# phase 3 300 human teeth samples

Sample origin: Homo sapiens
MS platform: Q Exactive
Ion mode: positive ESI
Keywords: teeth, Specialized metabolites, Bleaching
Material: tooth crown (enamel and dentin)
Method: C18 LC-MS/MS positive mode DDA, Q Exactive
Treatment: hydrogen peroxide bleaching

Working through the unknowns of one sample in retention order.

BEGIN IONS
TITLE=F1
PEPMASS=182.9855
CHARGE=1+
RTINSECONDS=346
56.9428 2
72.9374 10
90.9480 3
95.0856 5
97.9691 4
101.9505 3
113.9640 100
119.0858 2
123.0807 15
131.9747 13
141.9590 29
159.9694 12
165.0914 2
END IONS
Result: Likely inorganic or metal-containing ion.

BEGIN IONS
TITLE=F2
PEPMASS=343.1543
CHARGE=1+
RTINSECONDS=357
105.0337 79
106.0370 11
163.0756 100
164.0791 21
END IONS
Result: [M+H]+ of C20H22O5; best candidate, uncertain: Di(propylene glycol) dibenzoate, CC(COCC(C)OC(=O)c1ccccc1)OC(=O)c1ccccc1.
Possible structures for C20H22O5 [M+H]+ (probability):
- Di(propylene glycol) dibenzoate, CC(COCC(C)OC(=O)c1ccccc1)OC(=O)c1ccccc1 (0.61)
- 2-(2-benzoyloxypropoxy)propyl benzoate, CC(COC(=O)c1ccccc1)OCC(C)OC(=O)c1ccccc1 (0.11)
- 3-(3-benzoyloxypropoxy)propyl benzoate, O=C(OCCCOCCCOC(=O)c1ccccc1)c1ccccc1 (0.10)
- 2-(1-benzoyloxypropan-2-yloxy)propyl benzoate, CC(COC(=O)c1ccccc1)OC(C)COC(=O)c1ccccc1 (0.09)
- not listed (0.09)
Peaks:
- m/z 163.0756 C10H11O2+ (C10H12O3 lost)
- m/z 105.0337 C7H5O+

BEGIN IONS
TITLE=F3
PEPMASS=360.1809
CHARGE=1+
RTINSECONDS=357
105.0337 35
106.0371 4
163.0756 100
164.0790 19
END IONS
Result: [M+NH4]+ of C20H22O5; best candidate, uncertain: Di(propylene glycol) dibenzoate, CC(COCC(C)OC(=O)c1ccccc1)OC(=O)c1ccccc1.
Possible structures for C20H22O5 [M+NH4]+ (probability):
- Di(propylene glycol) dibenzoate, CC(COCC(C)OC(=O)c1ccccc1)OC(=O)c1ccccc1 (0.63)
- 2-(2-benzoyloxypropoxy)propyl benzoate, CC(COC(=O)c1ccccc1)OCC(C)OC(=O)c1ccccc1 (0.14)
- 2-(1-benzoyloxypropan-2-yloxy)propyl benzoate, CC(COC(=O)c1ccccc1)OC(C)COC(=O)c1ccccc1 (0.06)
- 3-(3-benzoyloxypropoxy)propyl benzoate, O=C(OCCCOCCCOC(=O)c1ccccc1)c1ccccc1 (0.04)
- not listed (0.13)
Peaks:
- m/z 163.0756 C10H11O2+ (C10H15NO3 lost)
- m/z 105.0337 C7H5O+

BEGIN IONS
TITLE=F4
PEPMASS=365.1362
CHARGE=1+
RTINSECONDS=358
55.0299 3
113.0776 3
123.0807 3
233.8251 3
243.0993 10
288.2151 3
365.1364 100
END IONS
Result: Ion formula probably C20H22NaO5+.
Peaks:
- m/z 365.1364 precursor
- m/z 243.0993 C13H16NaO3+ (C7H6O2 lost)
- m/z 123.0807 C8H11O+

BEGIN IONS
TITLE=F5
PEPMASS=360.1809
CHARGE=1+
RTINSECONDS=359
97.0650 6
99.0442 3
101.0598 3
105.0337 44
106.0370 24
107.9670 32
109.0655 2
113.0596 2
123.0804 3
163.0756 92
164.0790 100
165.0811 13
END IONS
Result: The ion is C20H26NO5+. Much of the strong signal is not assigned to this ion.

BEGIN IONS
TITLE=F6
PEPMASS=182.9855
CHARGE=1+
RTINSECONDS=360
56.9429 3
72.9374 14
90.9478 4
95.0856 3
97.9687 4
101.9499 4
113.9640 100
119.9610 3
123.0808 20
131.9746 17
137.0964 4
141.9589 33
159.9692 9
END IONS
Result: Likely inorganic or metal-containing ion.

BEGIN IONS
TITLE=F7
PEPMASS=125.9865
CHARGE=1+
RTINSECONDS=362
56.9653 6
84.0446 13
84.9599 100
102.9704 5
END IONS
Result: Reads as calcium adduct ion (CaC3H4NO2+).

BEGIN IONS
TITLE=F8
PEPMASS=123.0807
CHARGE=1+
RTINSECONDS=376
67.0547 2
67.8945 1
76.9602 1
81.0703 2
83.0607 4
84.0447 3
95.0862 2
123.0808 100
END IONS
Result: Ion formula probably C8H11O+.

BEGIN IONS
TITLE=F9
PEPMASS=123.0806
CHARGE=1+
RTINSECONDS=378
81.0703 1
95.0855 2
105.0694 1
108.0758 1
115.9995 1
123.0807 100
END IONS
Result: Likely formula C8H10O ([M+H]+, ion C8H11O+).
Possible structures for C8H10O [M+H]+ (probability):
- 6-ethenylcyclohex-3-en-1-one, C=CC1CC=CCC1=O (0.18)
- oct-4-en-1-yn-3-one, C#CC(=O)C=CCCC (0.11)
- 1,5-dimethylbicyclo[3.1.0]hex-3-en-2-one, CC12C=CC(=O)C1(C)C2 (0.10)
- not listed (0.61)
Peaks:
- m/z 123.0807 precursor
- m/z 105.0694 C8H9+ (H2O lost)
- m/z 95.0855 C7H11+ (CO lost)
- m/z 81.0703 C6H9+ (C2H2O lost)

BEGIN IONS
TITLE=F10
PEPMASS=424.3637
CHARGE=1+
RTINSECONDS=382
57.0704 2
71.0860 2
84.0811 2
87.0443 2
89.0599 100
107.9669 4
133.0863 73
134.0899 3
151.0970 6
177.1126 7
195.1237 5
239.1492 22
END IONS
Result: [M+NH4]+ of C22H46O6; probably Laureth-5, CCCCCCCCCCCCOCCOCCOCCOCCOCCO or a near isomer.
Possible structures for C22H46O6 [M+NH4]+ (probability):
- Laureth-5, CCCCCCCCCCCCOCCOCCOCCOCCOCCO (0.49)
- CCCCCCCCCCC(C)OCCOCCOCCOCCOCCO (0.17)
- CCCCCCCCCC(CC)OCCOCCOCCOCCOCCO (0.09)
- CCCCCCCC(CCCC)OCCOCCOCCOCCOCCO (0.04)
- not listed (0.21)
Peaks:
- m/z 239.1492 C10H23O6+ (C12H27N lost)
- m/z 195.1237 C8H19O5+
- m/z 151.0970 C6H15O4+

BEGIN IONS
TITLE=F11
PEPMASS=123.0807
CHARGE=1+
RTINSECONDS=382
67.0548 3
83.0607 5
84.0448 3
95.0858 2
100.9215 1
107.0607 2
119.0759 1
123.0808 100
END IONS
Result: Ion formula probably C8H11O+.

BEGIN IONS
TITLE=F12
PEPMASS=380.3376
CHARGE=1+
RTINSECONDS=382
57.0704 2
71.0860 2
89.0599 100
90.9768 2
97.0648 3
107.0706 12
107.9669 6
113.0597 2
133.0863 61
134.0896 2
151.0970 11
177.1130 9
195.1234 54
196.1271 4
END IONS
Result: Tentatively 3,6,9,12-Tetraoxatetracosan-1-ol, CCCCCCCCCCCCOCCOCCOCCOCCO or a related isomer (C20H42O5, [M+NH4]+).
Possible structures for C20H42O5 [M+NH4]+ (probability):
- 3,6,9,12-Tetraoxatetracosan-1-ol, CCCCCCCCCCCCOCCOCCOCCOCCO (0.69)
- 2-[2-[2-(2-dodecan-2-yloxyethoxy)ethoxy]ethoxy]ethanol, CCCCCCCCCCC(C)OCCOCCOCCOCCO (0.09)
- 2-[2-[2-(2-dodecan-3-yloxyethoxy)ethoxy]ethoxy]ethanol, CCCCCCCCCC(CC)OCCOCCOCCOCCO (0.06)
- not listed (0.16)
Peaks:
- m/z 195.1234 C8H19O5+ (C12H27N lost)
- m/z 151.0970 C6H15O4+
- m/z 107.0706 C4H11O3+

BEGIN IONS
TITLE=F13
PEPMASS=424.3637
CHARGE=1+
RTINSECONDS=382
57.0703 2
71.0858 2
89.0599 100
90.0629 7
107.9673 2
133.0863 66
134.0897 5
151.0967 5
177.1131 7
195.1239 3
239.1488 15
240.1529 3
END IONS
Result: [M+NH4]+ of C22H46O6; probably Laureth-5, CCCCCCCCCCCCOCCOCCOCCOCCOCCO or a near isomer.
Possible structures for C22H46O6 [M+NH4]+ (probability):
- Laureth-5, CCCCCCCCCCCCOCCOCCOCCOCCOCCO (0.49)
- CCCCCCCCCCC(C)OCCOCCOCCOCCOCCO (0.17)
- CCCCCCCCCC(CC)OCCOCCOCCOCCOCCO (0.09)
- CCCCCCCC(CCCC)OCCOCCOCCOCCOCCO (0.04)
- not listed (0.21)
Peaks:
- m/z 239.1488 C10H23O6+ (C12H27N lost)
- m/z 151.0967 C6H15O4+

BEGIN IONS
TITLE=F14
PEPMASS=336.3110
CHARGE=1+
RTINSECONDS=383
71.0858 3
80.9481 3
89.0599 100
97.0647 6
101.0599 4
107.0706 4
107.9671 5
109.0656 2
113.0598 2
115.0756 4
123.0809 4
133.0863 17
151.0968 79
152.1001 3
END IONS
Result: [M+NH4]+ of C18H38O4; probably Triethylene Glycol Monododecyl Ether, CCCCCCCCCCCCOCCOCCOCCO or a near isomer.
Possible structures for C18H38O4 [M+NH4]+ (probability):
- Triethylene Glycol Monododecyl Ether, CCCCCCCCCCCCOCCOCCOCCO (0.77)
- 2-[2-(2-dodecan-2-yloxyethoxy)ethoxy]ethanol, CCCCCCCCCCC(C)OCCOCCOCCO (0.05)
- 2-[2-(2-dodecan-3-yloxyethoxy)ethoxy]ethanol, CCCCCCCCCC(CC)OCCOCCOCCO (0.04)
- not listed (0.14)
Peaks:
- m/z 151.0968 C6H15O4+ (C12H27N lost)
- m/z 107.0706 C4H11O3+
- m/z 97.0647 C6H9O+

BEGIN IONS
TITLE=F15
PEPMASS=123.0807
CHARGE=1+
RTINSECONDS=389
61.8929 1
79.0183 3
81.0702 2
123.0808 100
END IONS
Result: Likely formula C8H10O ([M+H]+, ion C8H11O+).
Possible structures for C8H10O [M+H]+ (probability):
- 4-Methylbenzyl alcohol, Cc1ccc(CO)cc1 (0.22)
- not listed (0.78)
Peaks:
- m/z 123.0808 precursor
- m/z 81.0702 C6H9+ (C2H2O lost)
- m/z 79.0183 C5H3O+ (C3H8 lost)
